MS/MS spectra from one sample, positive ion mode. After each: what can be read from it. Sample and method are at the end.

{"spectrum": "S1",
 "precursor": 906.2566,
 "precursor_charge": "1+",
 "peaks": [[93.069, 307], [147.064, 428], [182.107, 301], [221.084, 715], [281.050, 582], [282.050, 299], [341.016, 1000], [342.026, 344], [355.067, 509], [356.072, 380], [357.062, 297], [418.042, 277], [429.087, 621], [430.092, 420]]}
Fragments with one fitting formula: 93.069 C7H9+. RT 809 s.

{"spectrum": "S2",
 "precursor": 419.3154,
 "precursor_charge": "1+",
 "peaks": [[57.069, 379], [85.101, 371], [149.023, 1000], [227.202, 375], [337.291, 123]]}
Ion C26H43O4+, likely [M+H]+ of C26H42O4; structure open. This scan alone may not settle the call. RT 810 s.
Possible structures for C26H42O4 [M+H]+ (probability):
  Diisononyl phthalate, CC(C)CCCCCCOC(=O)c1ccccc1C(=O)OCCCCCCC(C)C (0.23)
  Bis(3,5,5-trimethylhexyl) phthalate, CC(CCOC(=O)c1ccccc1C(=O)OCCC(C)CC(C)(C)C)CC(C)(C)C (0.08)
  CC(C)CCCCCCCCOC(=O)c1ccccc1C(=O)OCCCCC(C)C (0.08)
  CC(C)CCCCCCCOC(=O)c1ccccc1C(=O)OCCCCCC(C)C (0.06)
  Octyl decyl phthalate, CCCCCCCCCCOC(=O)c1ccccc1C(=O)OCCCCCCCC (0.05)
  something else (0.50)
Assigned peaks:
  m/z 85.101 C6H13+
  m/z 149.023 C8H5O3+

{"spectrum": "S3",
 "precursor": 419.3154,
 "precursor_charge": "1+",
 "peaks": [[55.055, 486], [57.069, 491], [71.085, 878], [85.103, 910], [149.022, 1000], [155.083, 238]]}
Ion formula C26H43O4+; adduct and structure open. This scan alone may not settle the call. RT 810 s.

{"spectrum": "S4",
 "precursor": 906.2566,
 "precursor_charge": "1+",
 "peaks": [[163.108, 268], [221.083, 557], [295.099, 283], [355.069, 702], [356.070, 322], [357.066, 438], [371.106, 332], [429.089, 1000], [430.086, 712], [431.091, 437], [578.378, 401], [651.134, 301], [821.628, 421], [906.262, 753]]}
Likely siloxane background ion. This scan alone may not settle the call. RT 811 s.

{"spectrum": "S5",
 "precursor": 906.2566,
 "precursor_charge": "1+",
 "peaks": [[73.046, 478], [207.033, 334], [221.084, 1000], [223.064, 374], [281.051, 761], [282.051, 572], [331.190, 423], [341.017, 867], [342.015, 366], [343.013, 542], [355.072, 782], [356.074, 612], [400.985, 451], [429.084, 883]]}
Not annotated. RT 811 s.

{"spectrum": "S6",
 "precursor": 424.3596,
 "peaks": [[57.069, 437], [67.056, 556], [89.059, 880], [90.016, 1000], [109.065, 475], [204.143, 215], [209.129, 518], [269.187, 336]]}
Fragments with one fitting formula: 109.065 C7H9O+, 89.059 C4H9O2+. Commonly read as 89.059 (polyethylene glycol unit), though other structures fit. RT 812 s.

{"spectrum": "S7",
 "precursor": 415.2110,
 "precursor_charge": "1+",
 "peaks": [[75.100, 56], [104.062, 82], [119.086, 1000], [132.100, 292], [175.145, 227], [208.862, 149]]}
[M+H-H2O]+ of C24H32O7; best candidate, uncertain: Schizandrin, COc1cc2c(c(OC)c1OC)-c1c(cc(OC)c(OC)c1OC)CC(C)(O)C(C)C2. RT 812 s.
Possible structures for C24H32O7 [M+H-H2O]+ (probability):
  Schizandrin, COc1cc2c(c(OC)c1OC)-c1c(cc(OC)c(OC)c1OC)CC(C)(O)C(C)C2 (0.52)
  something else (0.48)
Assigned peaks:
  m/z 119.086 C9H11+

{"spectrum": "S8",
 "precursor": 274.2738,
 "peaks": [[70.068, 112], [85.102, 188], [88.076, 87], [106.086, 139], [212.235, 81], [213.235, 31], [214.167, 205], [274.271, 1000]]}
Fragments with one fitting formula: 106.086 C4H12NO2+, 88.076 C4H10NO+. RT 812 s.

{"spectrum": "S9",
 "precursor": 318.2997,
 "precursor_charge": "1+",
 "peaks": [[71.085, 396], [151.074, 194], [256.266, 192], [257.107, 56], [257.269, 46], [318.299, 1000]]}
Ion formula C18H40NO3+; adduct and structure open. RT 813 s.

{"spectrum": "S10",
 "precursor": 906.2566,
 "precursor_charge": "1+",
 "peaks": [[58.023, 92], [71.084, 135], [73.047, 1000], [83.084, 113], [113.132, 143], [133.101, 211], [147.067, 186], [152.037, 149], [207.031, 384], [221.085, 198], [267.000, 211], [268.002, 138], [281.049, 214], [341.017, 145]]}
Likely siloxane background ion. RT 813 s.

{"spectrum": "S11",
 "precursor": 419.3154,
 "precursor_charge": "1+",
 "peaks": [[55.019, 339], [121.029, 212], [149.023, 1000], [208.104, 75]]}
[M+H]+ of C26H42O4; probably Diisononyl phthalate, CC(C)CCCCCCOC(=O)c1ccccc1C(=O)OCCCCCCC(C)C or a near isomer. Likely class: Benzene and substituted derivatives. RT 814 s.
Possible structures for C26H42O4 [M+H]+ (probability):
  Diisononyl phthalate, CC(C)CCCCCCOC(=O)c1ccccc1C(=O)OCCCCCCC(C)C (0.37)
  Dinonyl phthalate, CCCCCCCCCOC(=O)c1ccccc1C(=O)OCCCCCCCCC (0.07)
  Octyl decyl phthalate, CCCCCCCCCCOC(=O)c1ccccc1C(=O)OCCCCCCCC (0.06)
  2-O-(5-methylhexyl) 1-O-undecyl benzene-1,2-dicarboxylate, CCCCCCCCCCCOC(=O)c1ccccc1C(=O)OCCCCC(C)C (0.04)
  something else (0.46)
Assigned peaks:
  m/z 121.029 C7H5O2+
  m/z 149.023 C8H5O3+

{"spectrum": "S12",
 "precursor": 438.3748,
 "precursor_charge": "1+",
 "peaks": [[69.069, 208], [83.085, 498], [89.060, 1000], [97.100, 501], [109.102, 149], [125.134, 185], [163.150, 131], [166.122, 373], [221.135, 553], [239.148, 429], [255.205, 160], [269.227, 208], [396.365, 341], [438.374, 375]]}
Tentative composition C30H48NO+. This scan alone may not settle the call. RT 814 s.

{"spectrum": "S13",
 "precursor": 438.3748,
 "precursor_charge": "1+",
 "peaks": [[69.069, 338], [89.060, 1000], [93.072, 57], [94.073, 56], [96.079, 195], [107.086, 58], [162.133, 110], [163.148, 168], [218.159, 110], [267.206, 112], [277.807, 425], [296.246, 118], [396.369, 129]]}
Tentative composition C30H48NO+. This scan alone may not settle the call. Some main peaks are unassigned, so the spectrum may be mixed. RT 814 s.

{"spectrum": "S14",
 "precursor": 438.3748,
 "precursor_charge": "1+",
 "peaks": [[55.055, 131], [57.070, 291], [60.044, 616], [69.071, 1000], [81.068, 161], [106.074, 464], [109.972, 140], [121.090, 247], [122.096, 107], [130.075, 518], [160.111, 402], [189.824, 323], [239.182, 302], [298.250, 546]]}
Tentative composition C30H48NO+. This scan alone may not settle the call. RT 814 s.

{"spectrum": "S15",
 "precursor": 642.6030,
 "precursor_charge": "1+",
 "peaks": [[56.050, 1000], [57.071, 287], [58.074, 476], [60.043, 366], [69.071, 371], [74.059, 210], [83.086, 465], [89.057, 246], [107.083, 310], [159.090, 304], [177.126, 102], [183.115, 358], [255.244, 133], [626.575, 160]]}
Ion formula C39H80NO5+; adduct and structure open. RT 815 s.

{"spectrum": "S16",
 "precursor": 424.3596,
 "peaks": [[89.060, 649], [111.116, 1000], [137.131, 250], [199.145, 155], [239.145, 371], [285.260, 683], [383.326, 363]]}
Fragments with one fitting formula: 111.116 C8H15+, 89.060 C4H9O2+. Commonly read as 89.060 (polyethylene glycol unit), though other structures fit. RT 815 s.

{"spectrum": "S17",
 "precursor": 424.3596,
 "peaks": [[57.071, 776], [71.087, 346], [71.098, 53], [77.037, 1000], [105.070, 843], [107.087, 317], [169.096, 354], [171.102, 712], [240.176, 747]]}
Fragments with one fitting formula: 171.102 C9H15O3+, 105.070 C8H9+, 77.037 C6H5+. RT 815 s.

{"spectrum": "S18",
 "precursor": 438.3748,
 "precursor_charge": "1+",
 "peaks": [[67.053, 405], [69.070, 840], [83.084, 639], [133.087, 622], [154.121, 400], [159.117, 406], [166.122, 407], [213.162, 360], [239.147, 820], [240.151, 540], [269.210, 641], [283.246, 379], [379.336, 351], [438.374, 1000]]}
Tentative composition C30H48NO+. This scan alone may not settle the call. RT 816 s.

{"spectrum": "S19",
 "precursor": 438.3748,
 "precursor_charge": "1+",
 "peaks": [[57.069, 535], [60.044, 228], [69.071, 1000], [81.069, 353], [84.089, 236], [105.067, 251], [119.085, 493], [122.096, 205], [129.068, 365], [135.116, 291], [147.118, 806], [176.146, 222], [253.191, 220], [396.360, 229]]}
Tentative composition C30H48NO+. This scan alone may not settle the call. RT 816 s.

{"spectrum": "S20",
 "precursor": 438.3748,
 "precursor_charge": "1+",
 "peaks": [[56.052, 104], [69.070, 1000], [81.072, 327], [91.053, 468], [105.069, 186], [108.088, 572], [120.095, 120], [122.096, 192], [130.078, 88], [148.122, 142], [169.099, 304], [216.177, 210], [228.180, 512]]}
Tentative composition C30H48NO+. This scan alone may not settle the call. Some main peaks are unassigned, so the spectrum may be mixed. RT 816 s.

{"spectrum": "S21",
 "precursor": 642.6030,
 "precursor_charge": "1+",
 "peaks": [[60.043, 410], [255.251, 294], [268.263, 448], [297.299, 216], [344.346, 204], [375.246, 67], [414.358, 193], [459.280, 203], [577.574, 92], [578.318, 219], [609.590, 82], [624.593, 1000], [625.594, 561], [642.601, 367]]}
Ion C39H80NO5+, likely [M+H]+ of C39H79NO5; structure open. RT 816 s.
Assigned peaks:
  m/z 60.043 C2H6NO+
  m/z 268.263 C17H34NO+
  m/z 414.358 C24H48NO4+
  m/z 624.593 C39H78NO4+ (loss of H2O)
  m/z 642.601 C39H80NO5+ precursor

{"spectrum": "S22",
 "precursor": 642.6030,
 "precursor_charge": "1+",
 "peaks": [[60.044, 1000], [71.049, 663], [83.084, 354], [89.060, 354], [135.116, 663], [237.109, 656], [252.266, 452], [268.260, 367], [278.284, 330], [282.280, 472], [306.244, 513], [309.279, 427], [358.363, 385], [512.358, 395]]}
Tentatively the lipid Cer 39:0;O4 (C39H79NO5, [M+H]+). RT 816 s.

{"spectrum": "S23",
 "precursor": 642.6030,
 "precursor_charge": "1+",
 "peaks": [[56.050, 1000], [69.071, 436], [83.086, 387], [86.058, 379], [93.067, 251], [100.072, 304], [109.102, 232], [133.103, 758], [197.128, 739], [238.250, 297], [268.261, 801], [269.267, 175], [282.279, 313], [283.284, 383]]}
Ion formula C39H80NO5+; adduct and structure open. RT 816 s.

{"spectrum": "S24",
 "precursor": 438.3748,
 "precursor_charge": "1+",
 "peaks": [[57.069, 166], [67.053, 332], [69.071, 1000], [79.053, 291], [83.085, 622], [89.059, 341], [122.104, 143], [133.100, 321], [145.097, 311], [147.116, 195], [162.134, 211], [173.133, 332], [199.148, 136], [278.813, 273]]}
Tentative composition C30H48NO+. This scan alone may not settle the call. RT 817 s.

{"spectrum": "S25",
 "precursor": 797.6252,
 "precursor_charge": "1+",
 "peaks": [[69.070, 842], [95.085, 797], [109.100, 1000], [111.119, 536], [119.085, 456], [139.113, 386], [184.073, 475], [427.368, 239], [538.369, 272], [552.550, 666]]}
Fragments with one fitting formula: 119.085 C9H11+, 109.100 C8H13+, 95.085 C7H11+, 69.070 C5H9+. RT 818 s.

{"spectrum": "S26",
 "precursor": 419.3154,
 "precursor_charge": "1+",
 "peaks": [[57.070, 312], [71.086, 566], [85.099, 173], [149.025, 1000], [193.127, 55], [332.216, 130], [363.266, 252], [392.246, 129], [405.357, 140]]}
Ion formula C26H43O4+; adduct and structure open. This scan alone may not settle the call. RT 818 s.

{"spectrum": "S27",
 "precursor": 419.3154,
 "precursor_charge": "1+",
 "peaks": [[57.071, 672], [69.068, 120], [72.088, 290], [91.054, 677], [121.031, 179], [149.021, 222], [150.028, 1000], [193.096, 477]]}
Tentative composition C26H43O4+. Some main peaks are unassigned, so the spectrum may be mixed. RT 818 s.

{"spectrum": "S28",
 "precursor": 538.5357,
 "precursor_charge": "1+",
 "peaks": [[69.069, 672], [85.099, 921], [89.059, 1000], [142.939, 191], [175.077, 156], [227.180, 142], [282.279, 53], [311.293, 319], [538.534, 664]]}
Fragments with one fitting formula: 89.059 C4H9O2+, 69.069 C5H9+. Commonly read as 89.059 (polyethylene glycol unit), though other structures fit. RT 819 s.

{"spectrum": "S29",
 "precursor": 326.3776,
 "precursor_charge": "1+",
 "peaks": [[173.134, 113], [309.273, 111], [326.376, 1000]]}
Tentative composition C22H48N+. This scan alone may not settle the call. RT 819 s.

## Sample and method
Organism or sample type: Tunicata
Mass spectrometer: 6545 Q-TOF LC/MS
Study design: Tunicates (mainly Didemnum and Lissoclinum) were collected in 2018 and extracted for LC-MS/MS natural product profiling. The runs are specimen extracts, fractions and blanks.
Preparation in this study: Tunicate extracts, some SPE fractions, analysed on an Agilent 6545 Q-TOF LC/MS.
Method: Agilent 6545 Q-TOF LC/MS
Material: tunicate
Study: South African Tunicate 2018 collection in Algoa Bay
